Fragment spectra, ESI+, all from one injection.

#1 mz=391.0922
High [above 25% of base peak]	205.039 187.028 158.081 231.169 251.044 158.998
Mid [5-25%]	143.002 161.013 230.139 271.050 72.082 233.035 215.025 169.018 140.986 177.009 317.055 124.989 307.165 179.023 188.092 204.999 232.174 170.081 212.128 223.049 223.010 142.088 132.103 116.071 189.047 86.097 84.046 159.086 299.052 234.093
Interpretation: By mass alone: 132.103 C6H14NO2+, 116.071 C5H10NO2+, 86.097 C5H12N+. Retention 72 s.

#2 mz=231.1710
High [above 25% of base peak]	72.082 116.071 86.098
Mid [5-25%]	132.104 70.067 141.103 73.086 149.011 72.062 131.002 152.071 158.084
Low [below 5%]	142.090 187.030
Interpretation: Best ion formula, uncertain: C11H23N2O3+. This spectrum alone may not be enough to confirm it. Retention 74 s.

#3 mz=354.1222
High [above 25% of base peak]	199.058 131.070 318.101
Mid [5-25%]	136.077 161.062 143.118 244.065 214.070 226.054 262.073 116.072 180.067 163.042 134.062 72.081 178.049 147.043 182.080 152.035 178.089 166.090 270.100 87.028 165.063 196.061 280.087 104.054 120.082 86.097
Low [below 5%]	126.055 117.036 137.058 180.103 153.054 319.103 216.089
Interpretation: Precursor loses 2 H2O to 318.101. By mass alone: 136.077 C8H10NO+, 131.070 C6H11O3+, 86.097 C5H12N+, 72.081 C4H10N+. Retention 78 s.

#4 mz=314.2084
High [above 25% of base peak]	147.044 [C9H7O2+] 165.055 [C9H9O3+] 149.060 [C9H9O2+]
Mid [5-25%]	119.049 [C8H7O+] 105.035 215.141 [C10H19N2O3+] 123.045 [C7H7O2+] 179.070 148.048 169.132 163.039 207.066
Low [below 5%]	229.155 [C11H21N2O3+] 131.004 70.065 [C4H8N+] 186.025 150.064 140.018 166.058 224.090 106.037 173.127 153.054 239.051 112.021 135.041 158.079 143.050
Interpretation: Best ion formula, uncertain: C15H28N3O4+. This spectrum alone may not be enough to confirm it. Estimated probability 0.66. Retention 88 s.
Possible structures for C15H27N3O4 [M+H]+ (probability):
0.17 Val-Val-Pro, CC(C)C(N)C(=O)NC(C(=O)N1CCCC1C(=O)O)C(C)C
0.83 not listed

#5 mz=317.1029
High [above 25% of base peak]	165.056 [C9H9O3+] 147.045 [C9H7O2+] 123.044 [C7H7O2+]
Mid [5-25%]	149.060 [C9H9O2+] 105.035 [C7H5O+] 148.049 119.049 [C8H7O+] 166.059 207.064 153.054 [C8H9O3+] 186.021 161.062 140.017 216.122
Low [below 5%]	72.082 116.070 112.022 189.055 [C11H9O3+] 179.071 [C10H11O3+] 158.027 150.062 271.074 219.134 173.009 169.028 129.105 120.052 159.067 173.128 102.054 201.124 162.076 229.163 97.030 317.102 [C17H17O6+ precursor] 158.096
Interpretation: Ion C17H17O6+, likely [M+H]+ of C17H16O6; structure open. Estimated probability 0.82. Retention 90 s.

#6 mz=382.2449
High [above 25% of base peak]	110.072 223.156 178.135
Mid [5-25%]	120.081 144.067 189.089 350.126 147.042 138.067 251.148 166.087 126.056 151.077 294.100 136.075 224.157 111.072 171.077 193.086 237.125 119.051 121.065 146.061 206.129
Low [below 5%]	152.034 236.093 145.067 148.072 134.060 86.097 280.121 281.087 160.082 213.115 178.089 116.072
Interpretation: By mass alone: 171.077 C7H11N2O3+, 138.067 C6H8N3O+, 126.056 C6H8NO2+, 121.065 C8H9O+, 120.081 C8H10N+, 110.072 C5H8N3+. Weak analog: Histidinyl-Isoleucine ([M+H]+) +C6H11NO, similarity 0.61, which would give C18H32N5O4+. Retention 92 s.

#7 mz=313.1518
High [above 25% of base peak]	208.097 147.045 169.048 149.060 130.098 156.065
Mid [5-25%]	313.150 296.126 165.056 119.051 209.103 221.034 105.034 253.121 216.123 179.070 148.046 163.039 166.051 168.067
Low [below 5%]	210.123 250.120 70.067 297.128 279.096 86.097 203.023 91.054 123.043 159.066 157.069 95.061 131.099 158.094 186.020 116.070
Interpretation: Precursor loses NH3 to 296.126. Tentative formulas, best first: C13H21N4O5+, score 0.90. The first would be C13H20N4O5 as [M+H]+. Assuming C13H21N4O5+: main product ions: 296.126 C13H18N3O5+, 250.120 C12H16N3O3+, 208.097 C11H14NO3+, 168.067 C8H10NO3+, 166.051 C8H8NO3+, 165.056 C9H9O3+, 163.039 C9H7O3+, 149.060 C9H9O2+, 147.045 C9H7O2+, 130.098 C5H12N3O+, 105.034 C7H5O+. Retention 94 s.

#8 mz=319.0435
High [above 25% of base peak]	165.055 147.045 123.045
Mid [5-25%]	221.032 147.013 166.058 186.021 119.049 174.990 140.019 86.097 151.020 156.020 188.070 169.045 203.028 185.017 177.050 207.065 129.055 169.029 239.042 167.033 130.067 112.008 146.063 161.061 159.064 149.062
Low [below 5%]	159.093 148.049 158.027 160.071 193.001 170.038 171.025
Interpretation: By mass alone: 129.055 C6H9O3+, 123.045 C7H7O2+, 86.097 C5H12N+. Retention 95 s.

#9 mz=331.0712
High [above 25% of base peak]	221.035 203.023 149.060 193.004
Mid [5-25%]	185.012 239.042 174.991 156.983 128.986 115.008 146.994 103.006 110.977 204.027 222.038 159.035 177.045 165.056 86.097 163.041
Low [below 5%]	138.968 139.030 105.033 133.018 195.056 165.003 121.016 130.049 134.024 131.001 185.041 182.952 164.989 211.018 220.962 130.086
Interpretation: Reads as calcium adduct ion (CaC12H19O8+). Estimated probability 0.59. Retention 96 s.

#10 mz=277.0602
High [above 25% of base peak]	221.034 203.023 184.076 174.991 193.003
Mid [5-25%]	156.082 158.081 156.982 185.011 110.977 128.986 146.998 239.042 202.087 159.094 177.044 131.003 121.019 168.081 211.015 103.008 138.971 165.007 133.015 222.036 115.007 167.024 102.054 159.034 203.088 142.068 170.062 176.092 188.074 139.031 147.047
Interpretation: Likely metal adduct ion. Estimated probability 0.82. Retention 97 s.

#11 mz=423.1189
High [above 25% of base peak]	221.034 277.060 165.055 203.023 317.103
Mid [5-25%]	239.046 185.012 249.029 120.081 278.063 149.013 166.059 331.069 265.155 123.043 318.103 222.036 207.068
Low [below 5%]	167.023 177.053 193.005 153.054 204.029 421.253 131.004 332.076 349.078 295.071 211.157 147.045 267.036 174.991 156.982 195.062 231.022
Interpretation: Precursor loses C6H10O4 to 277.060. By mass alone: 120.081 C8H10N+. Retention 101 s.

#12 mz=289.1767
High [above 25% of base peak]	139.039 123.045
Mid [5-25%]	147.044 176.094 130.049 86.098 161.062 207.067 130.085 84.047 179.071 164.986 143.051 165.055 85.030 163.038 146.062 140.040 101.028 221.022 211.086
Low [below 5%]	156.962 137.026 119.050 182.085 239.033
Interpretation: By mass alone: 139.039 C7H7O3+, 123.045 C7H7O2+. Retention 102 s.

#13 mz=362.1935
High [above 25% of base peak]	173.129 [C8H17N2O2+] 200.130
Mid [5-25%]	128.109 221.034 162.075 101.071 [C4H9N2O+] 152.109 72.080 [C4H10N+] 186.114 [C9H16NO3+] 201.129 [C14H17O+] 164.108 [C10H14NO+] 307.169 150.093 123.042 163.076 [C10H11O2+] 203.024 182.118 [C10H16NO2+] 261.140 144.081 [C10H10N+] 116.071 [C5H10NO2+] 102.055 [C4H8NO2+] 155.122 272.094 218.138 98.973 86.098 [C5H12N+] 129.099 309.184 110.094 204.122 158.999
Interpretation: Best ion formula, uncertain: C15H28N3O7+. This spectrum alone may not be enough to confirm it. Estimated probability 0.58. Retention 103 s.

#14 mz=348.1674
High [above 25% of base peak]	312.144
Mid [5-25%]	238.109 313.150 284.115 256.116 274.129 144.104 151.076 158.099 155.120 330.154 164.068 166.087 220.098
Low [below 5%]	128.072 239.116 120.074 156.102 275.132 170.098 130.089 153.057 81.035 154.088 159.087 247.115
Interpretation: Ion C15H26NO8+, likely [M+H]+ of C15H25NO8; structure open. Retention 105 s.

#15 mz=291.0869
High [above 25% of base peak]	139.039 [C7H7O3+] 123.045 [C7H7O2+] 147.045 [C9H7O2+]
Mid [5-25%]	211.089 161.060 [C10H9O2+] 207.065 182.084 119.051 165.056 86.096 176.093 179.070 140.043 143.051
Low [below 5%]	111.044 [C6H7O2+] 124.049 130.049 164.983 189.056 137.026 183.090 84.044 151.039 130.087 131.002 148.047 133.062 153.054 115.056 116.073 241.099 127.041 163.038 105.037
Interpretation: Best ion formula, uncertain: C15H15O6+. This spectrum alone may not be enough to confirm it. Estimated probability 0.62. Retention 107 s.

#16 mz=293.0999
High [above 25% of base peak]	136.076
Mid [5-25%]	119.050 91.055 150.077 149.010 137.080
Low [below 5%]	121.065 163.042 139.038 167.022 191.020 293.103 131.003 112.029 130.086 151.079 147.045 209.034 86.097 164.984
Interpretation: By mass alone: 136.076 C8H10NO+, 91.055 C7H7+. Retention 129 s.

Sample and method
Source given for the study: food metagenome
MS platform: maXis
This injection: extract: ethanol extraction; method: C18 RP-UHPLC, positive mode, Bruker maXis Impact; material: Lorimar 2015 Vineyard Blend (42% Grenache Blanc, 33% Viognier,25% Roussanne)-13.7% ABV; beverage category: white wine
Study: GFOP beverage
